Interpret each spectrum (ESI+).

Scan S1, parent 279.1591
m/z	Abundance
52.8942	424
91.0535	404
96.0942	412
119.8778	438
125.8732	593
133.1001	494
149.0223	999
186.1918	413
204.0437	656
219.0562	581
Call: C16H23O4+; most likely C16H22O4 as [M+H]+. No structure assigned. Retention 3.9 min.

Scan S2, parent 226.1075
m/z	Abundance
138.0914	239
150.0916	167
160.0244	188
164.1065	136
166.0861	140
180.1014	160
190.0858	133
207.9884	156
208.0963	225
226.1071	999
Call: C11H16NO4+; most likely C11H15NO4 as [M+H]+. No structure assigned. Retention 3.9 min.
Assigned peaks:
  226.1071 = precursor
  208.0963 = C11H14NO3+
  190.0858 = C11H12NO2+
  180.1014 = C10H14NO2+
  166.0861 = C9H12NO2+
  164.1065 = C10H14NO+
  150.0916 = C9H12NO+
  138.0914 = C8H12NO+

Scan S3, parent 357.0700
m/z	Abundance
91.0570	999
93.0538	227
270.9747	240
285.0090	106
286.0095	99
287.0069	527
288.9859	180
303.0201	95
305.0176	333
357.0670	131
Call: Tentative formulas, best first: C18H14FN2O3S+ 0.14. Retention 0.3 min.

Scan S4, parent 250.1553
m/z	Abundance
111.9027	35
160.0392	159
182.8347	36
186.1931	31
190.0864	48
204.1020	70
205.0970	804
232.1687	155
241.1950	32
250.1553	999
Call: Precursor loses C2H7N to 205.0970. Tentative formulas, best first: C13H20N3O2+ 0.14. Retention 3.6 min.

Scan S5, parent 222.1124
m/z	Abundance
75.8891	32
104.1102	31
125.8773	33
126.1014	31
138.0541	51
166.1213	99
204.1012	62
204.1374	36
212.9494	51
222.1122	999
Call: C12H16NO3+; most likely C12H15NO3 as [M+H]+. No structure assigned. Retention 3.5 min.

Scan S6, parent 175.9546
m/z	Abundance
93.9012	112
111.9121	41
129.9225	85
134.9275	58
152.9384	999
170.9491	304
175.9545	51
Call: Reads as inorganic or metal-containing ion. Retention 0.7 min.

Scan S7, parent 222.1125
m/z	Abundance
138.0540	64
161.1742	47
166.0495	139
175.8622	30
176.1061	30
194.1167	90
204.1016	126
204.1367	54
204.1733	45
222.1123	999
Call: C12H16NO3+; most likely C12H15NO3 as [M+H]+. No structure assigned. Retention 4.6 min.
Assigned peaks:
  222.1123 = precursor
  204.1016 = C12H14NO2+
  194.1167 = C11H16NO2+
  176.1061 = C11H14NO+
  166.0495 = C8H8NO3+
  138.0540 = C7H8NO2+

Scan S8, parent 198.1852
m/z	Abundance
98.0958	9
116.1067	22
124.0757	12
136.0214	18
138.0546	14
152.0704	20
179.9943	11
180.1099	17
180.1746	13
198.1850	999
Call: C12H24NO+; most likely C12H23NO as [M+H]+. No structure assigned. Retention 2.3 min.

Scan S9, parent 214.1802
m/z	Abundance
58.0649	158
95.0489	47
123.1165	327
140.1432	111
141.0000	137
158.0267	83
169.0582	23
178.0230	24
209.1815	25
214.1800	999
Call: C12H24NO2+; most likely C12H23NO2 as [M+H]+. No structure assigned. Retention 3.4 min.
Possible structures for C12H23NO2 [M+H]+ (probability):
  (2,2,6,6-tetramethylpiperidin-4-yl) propanoate, CCC(=O)OC1CC(C)(C)NC(C)(C)C1, p=12%
  2,2,6,6-tetramethyl-4-(oxiran-2-ylmethoxy)piperidine, CC1(C)CC(OCC2CO2)CC(C)(C)N1, p=6%
  something else, p=82%
Assigned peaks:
  214.1800 = precursor
  140.1432 = C9H18N+
  123.1165 = C9H15+
  95.0489 = C6H7O+
  58.0649 = C3H8N+

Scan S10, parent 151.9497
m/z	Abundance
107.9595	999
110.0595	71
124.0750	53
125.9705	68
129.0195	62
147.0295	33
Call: Reads as inorganic or metal-containing ion. Retention 0.7 min.

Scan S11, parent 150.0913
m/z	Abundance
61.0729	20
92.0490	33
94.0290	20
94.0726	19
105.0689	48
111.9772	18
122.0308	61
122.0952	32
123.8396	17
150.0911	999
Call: C9H12NO+; most likely C9H11NO as [M+H]+. No structure assigned. Retention 2.2 min.

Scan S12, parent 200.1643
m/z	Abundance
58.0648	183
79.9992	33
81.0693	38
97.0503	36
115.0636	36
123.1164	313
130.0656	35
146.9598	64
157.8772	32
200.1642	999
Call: C11H22NO2+; most likely C11H21NO2 as [M+H]+. No structure assigned. Retention 1.3 min.
Possible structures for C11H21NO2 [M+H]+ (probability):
  (2,2,6,6-tetramethylpiperidin-4-yl) acetate, CC(=O)OC1CC(C)(C)NC(C)(C)C1, p=50%
  something else, p=50%
Assigned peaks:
  200.1642 = precursor
  123.1164 = C9H15+
  81.0693 = C6H9+
  58.0648 = C3H8N+

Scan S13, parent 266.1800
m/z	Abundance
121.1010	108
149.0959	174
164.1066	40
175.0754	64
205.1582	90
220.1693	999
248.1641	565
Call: Unassigned. Retention 5.0 min.

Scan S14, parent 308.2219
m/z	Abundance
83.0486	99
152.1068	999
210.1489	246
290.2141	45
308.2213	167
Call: C18H30NO3+; most likely C18H29NO3 as [M+H]+. No structure assigned. Retention 4.8 min.
Assigned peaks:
  308.2213 = precursor
  210.1489 = C12H20NO2+
  152.1068 = C9H14NO+
  83.0486 = C5H7O+

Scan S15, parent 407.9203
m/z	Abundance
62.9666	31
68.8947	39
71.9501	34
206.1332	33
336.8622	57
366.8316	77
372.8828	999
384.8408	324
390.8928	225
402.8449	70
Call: Precursor loses NH3 to 390.8928, H2O + NH3 to 372.8828. Retention 0.8 min.

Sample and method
Source given for the study: environmental samples
MS platform: Q Exactive
Study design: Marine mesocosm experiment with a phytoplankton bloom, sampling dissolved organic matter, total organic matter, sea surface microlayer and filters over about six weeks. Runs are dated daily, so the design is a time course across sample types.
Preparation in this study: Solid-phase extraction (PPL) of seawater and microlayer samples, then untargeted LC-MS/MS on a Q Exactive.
Sample: material: filter; setting: seaspray mesocosm; extract: solid-phase extraction (PPL)
Dataset: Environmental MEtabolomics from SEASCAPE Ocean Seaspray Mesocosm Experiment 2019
